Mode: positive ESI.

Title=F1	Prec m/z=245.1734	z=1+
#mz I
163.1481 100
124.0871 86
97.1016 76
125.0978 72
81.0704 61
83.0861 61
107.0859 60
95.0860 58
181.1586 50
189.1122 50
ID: Neutral losses: C4H8 to 189.1122, CH2O2 + H2O to 181.1586. Fragments with one fitting formula: 124.0871 C6H10N3+, 97.1016 C7H13+, 95.0860 C7H11+, 83.0861 C6H11+, 81.0704 C6H9+. Formula: undetermined. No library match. tR 4.3 min.

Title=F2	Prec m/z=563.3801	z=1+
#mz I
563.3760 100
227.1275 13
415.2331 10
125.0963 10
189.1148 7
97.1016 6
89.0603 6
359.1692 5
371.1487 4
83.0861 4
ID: Fragments with one fitting formula: 97.1016 C7H13+, 89.0603 C4H9O2+, 83.0861 C6H11+. Formula: undetermined. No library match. tR 4.3 min.

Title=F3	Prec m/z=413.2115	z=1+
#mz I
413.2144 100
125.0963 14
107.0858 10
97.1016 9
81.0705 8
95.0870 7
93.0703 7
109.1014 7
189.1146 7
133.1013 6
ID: Fragments with one fitting formula: 109.1014 C8H13+, 107.0858 C8H11+, 97.1016 C7H13+, 93.0703 C7H9+, 81.0705 C6H9+. Formula: undetermined. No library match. tR 4.2 min.

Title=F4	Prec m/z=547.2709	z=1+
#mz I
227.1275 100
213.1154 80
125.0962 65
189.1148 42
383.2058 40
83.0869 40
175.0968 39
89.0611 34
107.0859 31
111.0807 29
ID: Fragments with one fitting formula: 111.0807 C7H11O+, 107.0859 C8H11+. Candidate ion formulas, none certain: C21H43N2O14+ (72% of fragment height). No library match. tR 4.3 min.

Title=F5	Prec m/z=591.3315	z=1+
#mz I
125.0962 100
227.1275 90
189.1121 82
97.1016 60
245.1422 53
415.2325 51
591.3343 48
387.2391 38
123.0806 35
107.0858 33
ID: Fragments with one fitting formula: 107.0858 C8H11+, 97.1016 C7H13+. Formula: undetermined. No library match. tR 4.2 min.

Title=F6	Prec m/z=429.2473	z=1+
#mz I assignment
125.0963 100
111.0444 73 C6H7O2+
83.0861 66 C6H11+
129.0547 64 C6H9O3+
107.0859 50 C8H11+
93.0704 48 C7H9+
97.1016 48 C7H13+
81.0705 46 C6H9+
121.1013 44 C9H13+
95.0860 44 C7H11+
ID: The ion is C22H37O8+. This scan alone may not settle the call. Estimated probability 0.93. tR 4.3 min.

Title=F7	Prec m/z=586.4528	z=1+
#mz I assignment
117.0913 100 C6H13O2+
175.1328 52 C9H19O3+
125.0978 30
107.0859 25 C8H11+
233.1784 23 C15H23NO+•
227.1313 21 C15H17NO+•
123.0806 18
89.0611 18
95.0497 18 C6H7O+
93.0713 17
ID: The ion is C29H64NO10+. Class: Organooxygen compounds. This scan alone may not settle the call. Estimated probability 0.95. tR 4.2 min.

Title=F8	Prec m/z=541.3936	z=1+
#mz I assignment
117.0913 100 C6H13O2+
175.1329 33 C9H19O3+
115.0756 17 C6H11O2+
97.0652 14 C6H9O+
125.0962 12
387.2378 11
233.1742 9 C12H25O4+
99.0808 8 C6H11O+
118.0946 8
107.0859 7 C8H11+
ID: Tentatively PPG (9), CC(O)COC(C)COC(C)COC(C)COC(C)COC(C)COC(C)COC(C)COC(C)CO or a related isomer (C27H56O10, [M+H]+). Estimated probability 0.67. tR 4.2 min.
Chance of each structure for C27H56O10 [M+H]+: PPG (9), CC(O)COC(C)COC(C)COC(C)COC(C)COC(C)COC(C)COC(C)COC(C)CO (0.33) | none of these (0.67)

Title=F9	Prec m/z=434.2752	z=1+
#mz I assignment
227.1276 100 C12H19O4+
399.2376 75 C21H35O7+ loss of H2O + NH3
229.1433 67 C12H21O4+
245.1381 65 C12H21O5+ loss of C9H19NO3
109.1015 54 C8H13+
125.0962 53
189.1121 52 C9H17O4+
97.1017 29 C7H13+
173.1175 23 C9H17O3+
400.2413 22
ID: C21H40NO8+; most likely C21H36O8 as [M+NH4]+. No structure assigned. Estimated probability 0.98. tR 4.3 min.

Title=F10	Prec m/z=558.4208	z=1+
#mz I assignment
117.0913 100 C6H13O2+
175.1329 44 C9H19O3+
115.0756 18 C6H11O2+
233.1747 17 C12H25O4+
99.0809 7 C6H11O+
125.0963 7
89.0602 6 C4H9O2+
118.0945 6
176.1363 5
101.0965 5 C6H13O+
ID: [M+NH4]+ of C27H56O10; best candidate, uncertain: PPG (9), CC(O)COC(C)COC(C)COC(C)COC(C)COC(C)COC(C)COC(C)COC(C)CO. Class: Organooxygen compounds. Estimated probability 0.64. tR 4.3 min.
Chance of each structure for C27H56O10 [M+NH4]+: PPG (9), CC(O)COC(C)COC(C)COC(C)COC(C)COC(C)COC(C)COC(C)COC(C)CO (0.64) | none of these (0.36)

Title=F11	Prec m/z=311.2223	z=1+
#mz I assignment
293.2105 100
95.0860 71 C7H11+
275.2051 64
81.0704 59 C6H9+
109.1014 58 C8H13+
99.0808 54 C6H11O+
93.0703 54 C7H9+
107.0858 49 C8H11+
133.1013 49
111.0820 47
ID: The ion is C18H31O4+. Estimated probability 1.00. tR 4.2 min.

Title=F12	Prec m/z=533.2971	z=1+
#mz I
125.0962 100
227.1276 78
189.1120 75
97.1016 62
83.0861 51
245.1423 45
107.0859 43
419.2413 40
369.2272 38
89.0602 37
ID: Fragments with one fitting formula: 107.0859 C8H11+, 97.1016 C7H13+, 89.0602 C4H9O2+, 83.0861 C6H11+. Candidate ion formulas, none certain: C27H41N4O7+ (87% of fragment height). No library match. tR 4.3 min.

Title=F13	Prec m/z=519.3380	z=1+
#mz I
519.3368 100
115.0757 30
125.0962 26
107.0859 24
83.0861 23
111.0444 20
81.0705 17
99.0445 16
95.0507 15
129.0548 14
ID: Fragments with one fitting formula: 129.0548 C6H9O3+, 115.0757 C6H11O2+, 111.0444 C6H7O2+, 107.0859 C8H11+, 99.0445 C5H7O2+, 83.0861 C6H11+, 81.0705 C6H9+. Formula: undetermined. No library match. tR 4.3 min.

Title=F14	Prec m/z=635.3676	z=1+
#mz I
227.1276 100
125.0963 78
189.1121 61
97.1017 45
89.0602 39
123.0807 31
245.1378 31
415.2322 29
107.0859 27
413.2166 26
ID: Fragments with one fitting formula: 107.0859 C8H11+, 97.1017 C7H13+, 89.0602 C4H9O2+. Formula: undetermined. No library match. tR 4.3 min.

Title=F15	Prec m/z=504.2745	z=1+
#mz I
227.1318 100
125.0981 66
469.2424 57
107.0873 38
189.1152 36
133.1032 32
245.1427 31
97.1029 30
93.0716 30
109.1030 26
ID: Formula: undetermined. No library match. tR 4.3 min.

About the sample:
Source given for the study: environmental samples
MS platform: Q Exactive
Preparation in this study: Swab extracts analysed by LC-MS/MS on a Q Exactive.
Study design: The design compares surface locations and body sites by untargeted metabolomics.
Material: car surface swab
Data set: MS Human habitat Group 3
